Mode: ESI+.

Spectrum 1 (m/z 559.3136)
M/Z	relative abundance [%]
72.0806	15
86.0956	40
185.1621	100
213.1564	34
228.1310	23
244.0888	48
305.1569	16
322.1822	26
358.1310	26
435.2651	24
By mass alone: 86.0956 C5H12N+, 72.0806 C4H10N+. Often a marker: 86.0956 (leucine or isoleucine immonium); isomers are possible. Observed at 4.3 min.

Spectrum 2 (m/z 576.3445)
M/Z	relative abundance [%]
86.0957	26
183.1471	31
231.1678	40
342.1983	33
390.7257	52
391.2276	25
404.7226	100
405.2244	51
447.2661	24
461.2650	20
By mass alone: 86.0957 C5H12N+. Often a marker: 86.0957 (leucine or isoleucine immonium); isomers are possible. Observed at 4.5 min.

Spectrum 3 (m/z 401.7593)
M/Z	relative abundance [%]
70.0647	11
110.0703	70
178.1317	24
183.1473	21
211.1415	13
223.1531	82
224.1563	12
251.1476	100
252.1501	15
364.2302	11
By mass alone: 110.0703 C5H8N3+, 70.0647 C4H8N+. Often a marker: 110.0703 (histidine immonium); isomers are possible. Observed at 4.6 min.

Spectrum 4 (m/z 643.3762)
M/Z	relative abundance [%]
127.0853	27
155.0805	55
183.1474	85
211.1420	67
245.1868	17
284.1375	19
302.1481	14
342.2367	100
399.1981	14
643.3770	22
[M+H]+ of C33H50N6O7; a weak lead is CCC(C)C(NC(=O)C1CCCN1C(=O)C(Cc1ccccc1)NC(=O)C1CCCN1C(=O)CN)C(=O)NC(CC(C)C)C(=O)O or something close to it. Observed at 4.6 min.
Ranked candidates for C33H50N6O7 [M+H]+: 0.09 CCC(C)C(NC(=O)C(NC(=O)C1CCCN1C(=O)C(Cc1ccccc1)NC(=O)C1CCCN1C(=O)CN)C(C)CC)C(=O)O; 0.03 CCC(C)C(NC(=O)C1CCCN1C(=O)C(Cc1ccccc1)NC(=O)C1CCCN1C(=O)CN)C(=O)NC(CC(C)C)C(=O)O; 0.88 not listed

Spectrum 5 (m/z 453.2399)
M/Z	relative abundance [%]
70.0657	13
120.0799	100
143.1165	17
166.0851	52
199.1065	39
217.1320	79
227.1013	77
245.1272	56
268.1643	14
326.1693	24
By mass alone: 70.0657 C4H8N+. Observed at 4.6 min.

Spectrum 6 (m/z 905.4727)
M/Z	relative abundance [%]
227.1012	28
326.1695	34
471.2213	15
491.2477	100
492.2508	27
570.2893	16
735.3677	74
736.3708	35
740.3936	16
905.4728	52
Likely CC(NC(=O)C(N)C(C)C)C(=O)N1CCCC1C(=O)NC(Cc1ccccc1)C(=O)N1CCCC1C(=O)NC(CCC(=O)O)C(=O)NC(C(=O)NC(Cc1ccccc1)C(=O)O)C(C)C or a close isomer (C46H64N8O11, [M+H]+). Observed at 4.6 min.
Ranked candidates for C46H64N8O11 [M+H]+: 0.78 CC(NC(=O)C(N)C(C)C)C(=O)N1CCCC1C(=O)NC(Cc1ccccc1)C(=O)N1CCCC1C(=O)NC(CCC(=O)O)C(=O)NC(C(=O)NC(Cc1ccccc1)C(=O)O)C(C)C; 0.22 not listed

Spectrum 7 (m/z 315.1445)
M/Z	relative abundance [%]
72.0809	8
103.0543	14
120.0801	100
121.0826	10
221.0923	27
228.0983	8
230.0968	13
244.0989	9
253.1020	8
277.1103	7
By mass alone: 103.0543 C8H7+, 72.0809 C4H10N+. Ranked ion formulas (unconfirmed): C16H19N4O3+, score 0.17. Observed at 4.6 min.

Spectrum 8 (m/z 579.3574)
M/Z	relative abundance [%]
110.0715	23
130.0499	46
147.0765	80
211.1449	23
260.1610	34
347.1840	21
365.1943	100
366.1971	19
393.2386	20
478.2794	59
By mass alone: 130.0499 C5H8NO3+. Observed at 4.7 min.

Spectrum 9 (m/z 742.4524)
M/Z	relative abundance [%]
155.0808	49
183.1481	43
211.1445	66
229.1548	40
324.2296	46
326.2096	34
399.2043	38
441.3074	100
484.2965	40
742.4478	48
[M+H]+ of C38H59N7O8; a weak lead is CCC(C)C(NC(=O)C(NC(=O)C1CCCN1C(=O)C(Cc1ccccc1)NC(=O)C1CCCN1C(=O)CN)C(C)CC)C(=O)NC(C(=O)O)C(C)C or something close to it. Class: Polypeptides. Observed at 4.8 min.
Ranked candidates for C38H59N7O8 [M+H]+: 0.42 CCC(C)C(NC(=O)C(NC(=O)C1CCCN1C(=O)C(Cc1ccccc1)NC(=O)C1CCCN1C(=O)CN)C(C)CC)C(=O)NC(C(=O)O)C(C)C; 0.12 CCC(C)C(NC(=O)C1CCCN1C(=O)C(Cc1ccccc1)NC(=O)C1CCCN1C(=O)CN)C(=O)NC(CC(C)C)C(=O)NC(C(=O)O)C(C)C; 0.46 not listed

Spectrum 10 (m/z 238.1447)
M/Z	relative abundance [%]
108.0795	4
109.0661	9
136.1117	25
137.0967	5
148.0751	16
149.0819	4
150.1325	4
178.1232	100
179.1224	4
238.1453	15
Neutral losses: C2H4O2 to 178.1232. Likely formula C13H19NO3 ([M+H]+, ion C13H20NO3+). Observed at 5.5 min.

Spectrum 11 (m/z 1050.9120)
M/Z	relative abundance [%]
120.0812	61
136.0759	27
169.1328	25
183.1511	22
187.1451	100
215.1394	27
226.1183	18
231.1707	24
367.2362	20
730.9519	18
By mass alone: 136.0759 C8H10NO+. Often a marker: 136.0759 (tyrosine immonium); isomers are possible. Observed at 5.6 min.

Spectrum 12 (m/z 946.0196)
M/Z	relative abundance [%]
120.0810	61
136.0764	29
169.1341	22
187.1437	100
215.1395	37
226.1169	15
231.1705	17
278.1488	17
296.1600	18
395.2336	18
By mass alone: 169.1341 C9H17N2O+, 136.0764 C8H10NO+. Often a marker: 136.0764 (tyrosine immonium); isomers are possible. Observed at 5.7 min.

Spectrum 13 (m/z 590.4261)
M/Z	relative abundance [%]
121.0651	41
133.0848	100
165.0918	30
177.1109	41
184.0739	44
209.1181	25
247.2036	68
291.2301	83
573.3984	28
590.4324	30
Neutral losses: NH3 to 573.3984. By mass alone: 165.0918 C10H13O2+, 121.0651 C8H9O+. Observed at 7.7 min.

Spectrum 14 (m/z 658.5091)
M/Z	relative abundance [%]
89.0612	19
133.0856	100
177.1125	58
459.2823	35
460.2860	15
Ion formula probably C33H72NO11+. Observed at 8.1 min.
Ranked candidates for C33H68O11 [M+NH4]+: 0.19 C13-Alcohol-10-ethoxylate, CCCCCCCCCCCCCOCCOCCOCCOCCOCCOCCOCCOCCOCCOCCO; 0.06 CCCCCCCCCCCC(C)OCCOCCOCCOCCOCCOCCOCCOCCOCCOCCO; 0.75 not listed

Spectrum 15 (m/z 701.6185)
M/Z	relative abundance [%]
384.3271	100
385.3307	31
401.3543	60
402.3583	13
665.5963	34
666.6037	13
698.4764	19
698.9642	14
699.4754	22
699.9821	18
Neutral losses: 2 H2O to 665.5963. Ion formula probably C44H81N2O4+. Observed at 9.6 min.
Ranked candidates for C44H80N2O4 [M+H]+: 0.28 CCCCCCC(O)CCCCCCCCCCC(=O)NCc1cccc(CNC(=O)CCCCCCCCCCC(O)CCCCCC)c1; 0.17 CCCCCCC(O)CCCCCCCCCCC(=O)NCc1ccc(CNC(=O)CCCCCCCCCCC(O)CCCCCC)cc1; 0.03 CCCCCCCC(O)CCCCCCCCCC(=O)NCc1cccc(CNC(=O)CCCCCCCCCC(O)CCCCCCC)c1; 0.52 not listed

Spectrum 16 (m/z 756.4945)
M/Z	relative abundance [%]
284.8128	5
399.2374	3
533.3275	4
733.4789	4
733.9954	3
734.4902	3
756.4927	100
Ion formula probably C44H71NO7P+. A better scan would help confirm this. Observed at 10.3 min.

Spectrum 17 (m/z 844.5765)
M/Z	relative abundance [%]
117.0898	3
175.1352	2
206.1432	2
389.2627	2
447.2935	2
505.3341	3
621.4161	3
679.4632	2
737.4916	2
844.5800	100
Ion formula probably C47H84NNaO8P+. A better scan would help confirm this. Observed at 10.5 min.

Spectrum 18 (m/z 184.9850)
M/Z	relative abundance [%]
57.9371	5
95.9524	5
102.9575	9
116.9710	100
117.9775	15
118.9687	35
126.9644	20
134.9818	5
Reads as inorganic or metal-containing ion. Observed at 11.4 min.

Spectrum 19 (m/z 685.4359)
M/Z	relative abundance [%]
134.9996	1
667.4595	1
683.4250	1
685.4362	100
Composition C42H63NaO4P+; not identified further. This ion alone may not settle the call. Observed at 11.8 min.

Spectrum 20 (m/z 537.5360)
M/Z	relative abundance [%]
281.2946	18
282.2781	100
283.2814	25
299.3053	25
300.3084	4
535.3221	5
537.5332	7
[M+H]+ of C34H68N2O2; a weak lead is N-[2-(hexadecanoylamino)ethyl]hexadecanamide, CCCCCCCCCCCCCCCC(=O)NCCNC(=O)CCCCCCCCCCCCCCC or something close to it. Observed at 11.9 min.
Ranked candidates for C34H68N2O2 [M+H]+: 0.68 N-[2-(hexadecanoylamino)ethyl]hexadecanamide, CCCCCCCCCCCCCCCC(=O)NCCNC(=O)CCCCCCCCCCCCCCC; 0.32 not listed

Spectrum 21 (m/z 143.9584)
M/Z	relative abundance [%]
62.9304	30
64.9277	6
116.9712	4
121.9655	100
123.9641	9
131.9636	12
Reads as inorganic or metal-containing ion. Observed at 12.0 min.

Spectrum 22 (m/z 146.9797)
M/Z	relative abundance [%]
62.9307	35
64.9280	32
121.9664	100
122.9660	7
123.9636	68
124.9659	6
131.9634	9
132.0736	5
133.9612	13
Reads as inorganic or metal-containing ion. Observed at 12.6 min.

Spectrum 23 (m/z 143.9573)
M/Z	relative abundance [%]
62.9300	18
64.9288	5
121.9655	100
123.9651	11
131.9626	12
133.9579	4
Reads as inorganic or metal-containing ion. Observed at 12.6 min.

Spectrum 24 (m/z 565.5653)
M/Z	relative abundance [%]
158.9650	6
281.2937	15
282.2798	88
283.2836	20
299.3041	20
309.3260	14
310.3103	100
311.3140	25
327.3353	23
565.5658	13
[M+H]+ of C36H72N2O2; a weak lead is N-[2-(hexadecanoylamino)ethyl]octadecanamide, CCCCCCCCCCCCCCCCCC(=O)NCCNC(=O)CCCCCCCCCCCCCCC or something close to it. Observed at 13.1 min.
Ranked candidates for C36H72N2O2 [M+H]+: 0.58 N-[2-(hexadecanoylamino)ethyl]octadecanamide, CCCCCCCCCCCCCCCCCC(=O)NCCNC(=O)CCCCCCCCCCCCCCC; 0.42 not listed

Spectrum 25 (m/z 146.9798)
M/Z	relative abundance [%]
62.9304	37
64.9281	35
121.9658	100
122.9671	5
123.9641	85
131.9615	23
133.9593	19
Reads as inorganic or metal-containing ion. Observed at 13.1 min.

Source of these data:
Source given for the study: food fermentation metagenome
Instrument: maXis
Preparation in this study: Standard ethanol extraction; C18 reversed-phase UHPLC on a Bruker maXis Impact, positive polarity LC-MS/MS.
Method: C18 RP-UHPLC, positive, maXis Impact
Material: washed cheese
Food category: Cheese_cow_soft_not_bloomy
Extract: ethanol
Study: GFOP - Food - Plate7 cheese
MassIVE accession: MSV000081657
